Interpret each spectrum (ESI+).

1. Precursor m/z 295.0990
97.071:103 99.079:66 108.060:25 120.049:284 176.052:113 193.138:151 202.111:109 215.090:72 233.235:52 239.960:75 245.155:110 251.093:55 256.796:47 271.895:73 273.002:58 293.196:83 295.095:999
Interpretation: Best ion formula, uncertain: C14H11N6O2+. This scan alone may not settle the call. Eluted at 128 s.

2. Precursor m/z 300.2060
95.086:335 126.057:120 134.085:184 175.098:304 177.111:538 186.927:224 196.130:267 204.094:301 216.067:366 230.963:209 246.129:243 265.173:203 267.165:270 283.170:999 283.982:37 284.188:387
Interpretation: Best ion formula, uncertain: C12H30NO7+. This scan alone may not settle the call. Some main peaks are unassigned, so the spectrum may be mixed. Eluted at 121 s.

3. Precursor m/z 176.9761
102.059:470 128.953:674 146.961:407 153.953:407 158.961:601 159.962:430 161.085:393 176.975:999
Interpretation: Reads as inorganic or metal-containing ion. This scan alone may not settle the call. Eluted at 81 s.

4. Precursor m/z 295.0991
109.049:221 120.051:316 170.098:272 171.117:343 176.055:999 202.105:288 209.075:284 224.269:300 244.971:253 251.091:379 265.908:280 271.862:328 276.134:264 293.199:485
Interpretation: Best ion formula, uncertain: C14H11N6O2+. This scan alone may not settle the call. Eluted at 129 s.

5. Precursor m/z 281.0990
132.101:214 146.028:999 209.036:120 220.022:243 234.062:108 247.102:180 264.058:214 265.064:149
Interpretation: Ranked ion formulas (unconfirmed): C13H17N2O3S+, score 0.14. Eluted at 122 s.

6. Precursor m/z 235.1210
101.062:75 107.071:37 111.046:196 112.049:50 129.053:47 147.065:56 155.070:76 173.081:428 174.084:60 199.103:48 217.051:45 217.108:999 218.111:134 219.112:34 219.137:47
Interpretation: Best ion formula, uncertain: C10H19O6+. This scan alone may not settle the call. Eluted at 132 s.
Assigned peaks: m/z 101.062 C5H9O2+ | m/z 111.046 C6H7O2+ | m/z 147.065 C6H11O4+ (loss of C4H8O2) | m/z 155.070 C8H11O3+ (loss of C2H8O3) | m/z 173.081 C8H13O4+ (loss of C2H6O2) | m/z 217.108 C10H17O5+ (loss of H2O)

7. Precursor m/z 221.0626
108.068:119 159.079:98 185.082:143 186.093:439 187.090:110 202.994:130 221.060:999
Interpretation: Ion C10H10ClN4+, likely [M+H]+ of C10H9ClN4; structure open. This scan alone may not settle the call. Eluted at 70 s.
Possible structures for C10H9ClN4 [M+H]+ (probability): 4-N-(6-chloropyridazin-3-yl)benzene-1,4-diamine, Nc1ccc(Nc2ccc(Cl)nn2)cc1 (0.21) | 4-N-(5-chloropyrimidin-2-yl)benzene-1,4-diamine, Nc1ccc(Nc2ncc(Cl)cn2)cc1 (0.03) | not listed (0.76)
Assigned peaks: m/z 185.082 C10H9N4+ (loss of HCl) | m/z 221.060 C10H10ClN4+ precursor

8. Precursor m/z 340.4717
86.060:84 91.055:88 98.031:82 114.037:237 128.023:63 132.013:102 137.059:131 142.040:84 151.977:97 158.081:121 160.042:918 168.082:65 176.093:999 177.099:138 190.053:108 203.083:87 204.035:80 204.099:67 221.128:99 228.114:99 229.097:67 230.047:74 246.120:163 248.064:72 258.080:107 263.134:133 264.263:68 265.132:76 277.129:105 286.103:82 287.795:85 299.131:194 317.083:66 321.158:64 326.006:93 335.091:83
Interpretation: Fragments with one fitting formula: 91.055 C7H7+, 86.060 C4H8NO+. Eluted at 118 s.

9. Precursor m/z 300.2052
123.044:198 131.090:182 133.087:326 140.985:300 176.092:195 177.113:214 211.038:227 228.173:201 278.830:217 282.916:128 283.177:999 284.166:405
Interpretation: Best ion formula, uncertain: C12H30NO7+. This scan alone may not settle the call. Some main peaks are unassigned, so the spectrum may be mixed. Eluted at 123 s.

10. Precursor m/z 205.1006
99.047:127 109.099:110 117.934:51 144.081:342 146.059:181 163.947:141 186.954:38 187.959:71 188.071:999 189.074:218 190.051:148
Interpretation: [M+H]+ of C11H12N2O2; best candidate, uncertain: Tryptophan, NC(Cc1c[nH]c2ccccc12)C(=O)O. This scan alone may not settle the call. Eluted at 80 s.
Possible structures for C11H12N2O2 [M+H]+ (probability): Tryptophan, NC(Cc1c[nH]c2ccccc12)C(=O)O (0.69) | not listed (0.31)
Assigned peaks: m/z 144.081 C10H10N+ (loss of CH3NO2) | m/z 146.059 C9H8NO+ (loss of C2H5NO) | m/z 188.071 C11H10NO2+ (loss of NH3)

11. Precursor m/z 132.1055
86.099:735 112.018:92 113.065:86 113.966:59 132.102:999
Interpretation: Best ion formula, uncertain: C6H14NO2+. Eluted at 128 s.

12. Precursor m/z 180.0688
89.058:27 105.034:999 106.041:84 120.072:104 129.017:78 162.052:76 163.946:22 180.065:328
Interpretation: Best ion formula, uncertain: C9H10NO3+. This scan alone may not settle the call. Eluted at 92 s.
Assigned peaks: m/z 105.034 C7H5O+ (loss of C2H5NO2) | m/z 180.065 C9H10NO3+ precursor

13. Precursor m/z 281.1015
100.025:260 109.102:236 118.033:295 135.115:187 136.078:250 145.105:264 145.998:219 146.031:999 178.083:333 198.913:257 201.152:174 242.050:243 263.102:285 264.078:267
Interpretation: Not annotated. Eluted at 128 s.

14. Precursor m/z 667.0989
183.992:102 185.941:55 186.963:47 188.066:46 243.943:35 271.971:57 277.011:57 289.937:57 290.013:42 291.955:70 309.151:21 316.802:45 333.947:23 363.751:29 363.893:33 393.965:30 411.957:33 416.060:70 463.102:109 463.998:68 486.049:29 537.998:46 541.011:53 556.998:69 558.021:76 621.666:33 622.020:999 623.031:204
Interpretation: Unassigned. Eluted at 68 s.

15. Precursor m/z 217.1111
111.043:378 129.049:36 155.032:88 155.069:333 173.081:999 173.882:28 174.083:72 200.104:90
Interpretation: Best ion formula, uncertain: C10H17O5+. This scan alone may not settle the call. Eluted at 132 s.
Possible structures (probability): Lactone G (AA-DEG), O=C1CCCCC(=O)OCCOCCO1 as [M+H]+ (0.42) | bis(2-hydroxyethyl) hexanedioate, O=C(CCCCC(=O)OCCO)OCCO as [M+H-H2O]+ (0.05) | 6-[2-(2-hydroxyethoxy)ethoxy]-6-oxohexanoic acid, O=C(O)CCCCC(=O)OCCOCCO as [M+H-H2O]+ (0.04) | not listed (0.49)
Assigned peaks: m/z 111.043 C6H7O2+ | m/z 173.081 C8H13O4+ (loss of C2H4O)

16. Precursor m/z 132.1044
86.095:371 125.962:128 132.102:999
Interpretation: Best ion formula, uncertain: C6H14NO2+. This scan alone may not settle the call. Eluted at 119 s.
Possible structures for C6H13NO2 [M+H]+ (probability): Leucine, CC(C)CC(N)C(=O)O (0.10) | Isoleucine, CCC(C)C(N)C(=O)O (0.04) | not listed (0.86)
Assigned peaks: m/z 86.095 C5H12N+ (loss of CH2O2) | m/z 132.102 C6H14NO2+ precursor

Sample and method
Sample origin: Homo sapiens
MS platform: maXis
Study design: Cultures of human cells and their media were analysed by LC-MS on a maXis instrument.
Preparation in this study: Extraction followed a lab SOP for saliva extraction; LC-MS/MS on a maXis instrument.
This injection: method: maXis; material: cell culture
Project: Human cell cultures
